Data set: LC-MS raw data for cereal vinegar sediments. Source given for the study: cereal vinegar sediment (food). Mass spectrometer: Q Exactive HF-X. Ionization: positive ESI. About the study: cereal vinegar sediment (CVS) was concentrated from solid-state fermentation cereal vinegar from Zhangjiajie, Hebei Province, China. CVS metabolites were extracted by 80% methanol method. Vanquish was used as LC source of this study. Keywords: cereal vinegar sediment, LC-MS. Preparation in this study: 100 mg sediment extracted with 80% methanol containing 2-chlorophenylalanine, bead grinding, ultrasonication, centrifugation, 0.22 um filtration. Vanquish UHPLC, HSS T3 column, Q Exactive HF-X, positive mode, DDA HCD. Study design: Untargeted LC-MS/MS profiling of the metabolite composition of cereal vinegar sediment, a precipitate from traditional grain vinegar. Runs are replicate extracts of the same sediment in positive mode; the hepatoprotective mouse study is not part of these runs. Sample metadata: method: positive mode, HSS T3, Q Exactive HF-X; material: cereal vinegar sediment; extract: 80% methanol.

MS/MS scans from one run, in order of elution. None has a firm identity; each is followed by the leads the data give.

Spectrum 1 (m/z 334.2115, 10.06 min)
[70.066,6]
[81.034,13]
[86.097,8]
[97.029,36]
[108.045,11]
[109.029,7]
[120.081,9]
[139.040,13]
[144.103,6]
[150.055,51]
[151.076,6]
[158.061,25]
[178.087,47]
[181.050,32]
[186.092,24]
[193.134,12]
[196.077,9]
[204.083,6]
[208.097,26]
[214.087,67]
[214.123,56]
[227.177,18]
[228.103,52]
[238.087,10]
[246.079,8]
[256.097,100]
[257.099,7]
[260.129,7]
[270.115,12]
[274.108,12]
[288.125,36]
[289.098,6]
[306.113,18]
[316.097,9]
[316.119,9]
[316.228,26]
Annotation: Small ions: 151.076 C9H11O2+, 144.103 C7H14NO2+, 120.081 C8H10N+, 109.029 C6H5O2+, 108.045 C6H6NO+, 97.029 C5H5O2+, 86.097 C5H12N+, 81.034 C5H5O+, 70.066 C4H8N+.

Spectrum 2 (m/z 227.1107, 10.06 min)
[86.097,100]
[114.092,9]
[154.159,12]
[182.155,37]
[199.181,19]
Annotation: Likely formula C11H15NO4 ([M+H]+, ion C11H16NO4+). The selected precursor is its M+1 isotope peak. Estimated probability 0.82.

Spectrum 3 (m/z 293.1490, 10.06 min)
[69.071,26] C5H9+
[81.034,23] C5H5O+
[81.071,22] C6H9+
[83.050,12] C5H7O+
[83.086,13] C6H11+
[93.071,15] C7H9+
[95.050,18] C6H7O+
[95.087,30] C7H11+
[98.061,90] C5H8NO+
[105.071,16] C8H9+
[109.102,18] C8H13+
[113.071,24] C5H9N2O+
[119.086,13] C9H11+
[121.101,13] C9H13+
[133.101,18] C10H13+
[134.096,16] C9H12N+
[136.076,18] C8H10NO+
[137.096,24] C9H13O+
[141.066,89] C6H9N2O2+
[149.097,12] C10H13O+
[151.112,25] C10H15O+
[162.092,68] C10H12NO+
[163.112,19] C11H15O+
[168.102,17] C9H14NO2+
[177.055,100] C10H9O3+
[194.118,38] C11H16NO2+
[197.129,22] C10H17N2O2+
[215.091,14]
[247.116,13]
[247.144,41] C14H19N2O2+
[248.129,35] C14H18NO3+
[265.084,30]
[265.155,16]
[275.055,38]
[275.201,45]
[293.153,32] C15H21N2O4+ precursor
Annotation: Ion formula probably C15H21N2O4+. This ion alone may not settle the call. Estimated probability 0.84.

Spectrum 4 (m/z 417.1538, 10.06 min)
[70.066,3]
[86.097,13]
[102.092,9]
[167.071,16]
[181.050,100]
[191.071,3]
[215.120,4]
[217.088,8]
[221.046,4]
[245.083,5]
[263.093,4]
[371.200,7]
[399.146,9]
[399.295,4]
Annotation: Small ions: 102.092 C5H12NO+, 86.097 C5H12N+.

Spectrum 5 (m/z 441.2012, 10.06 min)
[70.066,35] C4H8N+
[72.082,8] C4H10N+
[81.034,5] C5H5O+
[82.066,4]
[86.097,18] C5H12N+
[95.050,4]
[109.029,5] C6H5O2+
[110.071,4]
[116.071,5] C5H10NO2+
[120.081,6] C8H10N+
[131.050,8] C9H7O+
[137.061,4]
[145.029,5] C9H5O2+
[157.025,8] C5H5N2O4+
[177.055,100] C10H9O3+
[217.135,9] C13H17N2O+
[220.906,4]
[230.120,6] C14H16NO2+
[247.145,15] C14H19N2O2+
[265.156,12] C14H21N2O3+
[298.083,7]
[345.155,4]
[351.212,5]
[381.261,5]
[411.749,4]
[441.200,13] C24H29N2O6+ precursor
Annotation: Likely formula C24H28N2O6 ([M+H]+, ion C24H29N2O6+). Estimated probability 0.85.
Chance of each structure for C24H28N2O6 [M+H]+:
Diferuloyl putrescine, COc1cc(C=CC(=O)NCCCCNC(=O)C=Cc2ccc(O)c(OC)c2)ccc1O: 31%
something else: 69%

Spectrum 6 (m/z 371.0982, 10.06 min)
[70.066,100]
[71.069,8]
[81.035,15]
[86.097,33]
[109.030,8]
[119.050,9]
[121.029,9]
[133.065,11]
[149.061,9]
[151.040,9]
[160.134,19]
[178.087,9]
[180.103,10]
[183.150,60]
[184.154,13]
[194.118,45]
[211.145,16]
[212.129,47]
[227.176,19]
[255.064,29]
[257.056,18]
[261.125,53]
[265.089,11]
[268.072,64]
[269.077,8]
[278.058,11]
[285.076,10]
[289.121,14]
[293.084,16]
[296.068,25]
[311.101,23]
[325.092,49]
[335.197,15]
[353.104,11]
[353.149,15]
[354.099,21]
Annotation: Losses from the precursor: C2H5NO2 to 296.068. Small ions: 160.134 C8H18NO2+, 86.097 C5H12N+, 70.066 C4H8N+. Possible markers: 86.097 (leucine or isoleucine immonium), 70.066 (proline immonium).

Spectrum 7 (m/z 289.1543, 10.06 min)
[69.071,4] C5H9+
[70.066,12] C4H8N+
[81.034,27] C5H5O+
[81.070,4] C6H9+
[86.097,9] C5H12N+
[93.070,7] C7H9+
[95.086,4] C7H11+
[96.081,5] C6H10N+
[107.049,4] C7H7O+
[109.029,8] C6H5O2+
[111.044,4] C6H7O2+
[120.081,10] C8H10N+
[121.101,5] C9H13+
[123.117,4] C9H15+
[125.024,4] C6H5O3+
[135.092,7] C8H11N2+
[147.081,5] C10H11O+
[148.076,4] C9H10NO+
[149.096,7] C10H13O+
[164.071,16] C9H10NO2+
[178.086,5] C10H12NO2+
[179.082,8] C9H11N2O2+
[202.086,4]
[219.090,12] C12H13NO3+•
[220.098,4] C12H14NO3+
[244.097,7] C14H14NO3+
[261.124,19] C14H17N2O3+
[261.159,7]
[262.144,8] C15H20NO3+
[271.061,40]
[271.112,7]
[271.173,5]
[272.092,6]
[272.129,6] C16H18NO3+
[274.132,7] C15H18N2O3+•
[289.155,100] C16H21N2O3+ precursor
Annotation: Composition C16H21N2O3+; not identified further. This scan alone may not settle the call. Estimated probability 0.96.

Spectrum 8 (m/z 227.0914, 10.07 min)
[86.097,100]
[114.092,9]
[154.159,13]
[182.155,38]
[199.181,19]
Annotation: Not annotated.

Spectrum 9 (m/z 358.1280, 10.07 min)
[70.066,10] C4H8N+
[72.082,14] C4H10N+
[81.034,25] C5H5O+
[84.045,8] C4H6NO+
[86.097,31] C5H12N+
[95.050,7] C6H7O+
[108.046,6] C6H6NO+
[109.102,6] C8H13+
[111.082,6] C7H11O+
[112.076,6] C6H10NO+
[145.030,10] C9H5O2+
[161.133,11]
[165.103,37]
[177.055,100] C10H9O3+
[189.056,5] C11H9O3+
[200.129,17]
[211.144,5]
[244.097,16] C14H14NO3+
[257.056,6]
[267.113,9]
[277.340,6]
[280.097,5]
[294.080,6]
[298.110,7]
[299.105,31]
[309.355,7]
[312.088,10] C17H14NO5+
[312.124,22] C18H18NO4+
[312.160,11]
[313.120,11]
[314.121,9]
[323.140,6]
[340.119,12] C19H18NO5+
[341.151,6]
Annotation: Likely formula C19H19NO6 ([M+H]+, ion C19H20NO6+). Estimated probability 0.72.
Chance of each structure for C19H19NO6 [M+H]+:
COc1cc(C=CC(=O)NC(Cc2ccc(O)cc2)C(=O)O)ccc1O: 19%
something else: 81%

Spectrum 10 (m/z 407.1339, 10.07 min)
[70.066,9] C4H8N+
[81.034,5] C5H5O+
[86.097,10]
[111.056,9] C5H7N2O+
[120.082,4] C8H10N+
[135.043,3]
[211.075,7]
[214.144,4]
[222.200,3]
[227.083,3]
[230.119,4]
[232.072,6]
[241.073,5] C12H9N4O2+
[248.127,3]
[260.066,9]
[293.149,5]
[294.152,5]
[309.123,5]
[329.152,3]
[343.119,100] C20H15N4O2+
[343.167,6]
[361.131,14] C20H17N4O3+
[389.119,7]
Annotation: Likely formula C21H18N4O5 ([M+H]+, ion C21H19N4O5+). This scan alone may not settle the call. Estimated probability 0.75.

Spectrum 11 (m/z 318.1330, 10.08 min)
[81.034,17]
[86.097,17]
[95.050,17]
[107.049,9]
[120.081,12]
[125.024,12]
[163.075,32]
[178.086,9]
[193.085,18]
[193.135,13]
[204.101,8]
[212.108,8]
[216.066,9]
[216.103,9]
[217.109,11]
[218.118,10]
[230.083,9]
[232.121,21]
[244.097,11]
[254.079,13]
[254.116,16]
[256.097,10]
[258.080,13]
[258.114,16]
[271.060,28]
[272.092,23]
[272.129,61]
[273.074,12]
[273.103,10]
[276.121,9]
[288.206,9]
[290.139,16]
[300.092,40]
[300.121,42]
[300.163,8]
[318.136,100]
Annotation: Ion formula probably C17H20NO5+.

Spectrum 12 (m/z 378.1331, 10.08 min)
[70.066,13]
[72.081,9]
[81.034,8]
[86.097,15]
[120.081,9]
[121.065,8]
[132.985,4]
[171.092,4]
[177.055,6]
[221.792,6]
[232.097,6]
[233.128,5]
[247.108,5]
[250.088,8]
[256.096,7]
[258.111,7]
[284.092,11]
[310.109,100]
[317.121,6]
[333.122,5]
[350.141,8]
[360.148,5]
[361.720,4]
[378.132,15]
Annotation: Small ions: 121.065 C8H9O+, 120.081 C8H10N+, 86.097 C5H12N+, 81.034 C5H5O+, 72.081 C4H10N+, 70.066 C4H8N+. Possible markers: 86.097 (leucine or isoleucine immonium).

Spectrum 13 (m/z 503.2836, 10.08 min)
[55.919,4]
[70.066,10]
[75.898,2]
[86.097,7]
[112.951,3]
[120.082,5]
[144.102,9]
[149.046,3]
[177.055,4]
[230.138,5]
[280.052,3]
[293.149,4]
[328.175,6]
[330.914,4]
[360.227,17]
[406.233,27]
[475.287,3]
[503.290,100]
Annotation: Small ions: 149.046 C5H9O5+, 144.102 C7H14NO2+, 120.082 C8H10N+, 86.097 C5H12N+, 70.066 C4H8N+. Possible markers: 120.082 (phenylalanine immonium), 86.097 (leucine or isoleucine immonium), 70.066 (proline immonium). Ranked ion formulas (unconfirmed): C24H40N4NaO6+ (score 0.10, explains 75%).

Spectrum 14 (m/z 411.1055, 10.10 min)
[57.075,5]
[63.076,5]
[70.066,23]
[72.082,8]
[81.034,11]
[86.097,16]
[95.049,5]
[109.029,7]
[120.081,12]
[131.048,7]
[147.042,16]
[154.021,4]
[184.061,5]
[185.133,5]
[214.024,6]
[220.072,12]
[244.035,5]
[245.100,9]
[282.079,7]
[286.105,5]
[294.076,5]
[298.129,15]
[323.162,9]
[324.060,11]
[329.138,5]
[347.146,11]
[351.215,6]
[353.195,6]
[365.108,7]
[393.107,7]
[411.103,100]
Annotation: Small ions: 120.081 C8H10N+, 109.029 C6H5O2+, 95.049 C6H7O+, 86.097 C5H12N+, 81.034 C5H5O+. Possible markers: 120.081 (phenylalanine immonium), 86.097 (leucine or isoleucine immonium).

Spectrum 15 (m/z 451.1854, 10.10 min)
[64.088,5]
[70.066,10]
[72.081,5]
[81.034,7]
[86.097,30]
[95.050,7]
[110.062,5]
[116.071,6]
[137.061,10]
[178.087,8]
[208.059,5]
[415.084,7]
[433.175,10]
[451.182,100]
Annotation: Small ions: 137.061 C8H9O2+, 116.071 C5H10NO2+, 95.050 C6H7O+, 86.097 C5H12N+, 81.034 C5H5O+, 72.081 C4H10N+, 70.066 C4H8N+. Possible markers: 86.097 (leucine or isoleucine immonium), 70.066 (proline immonium).
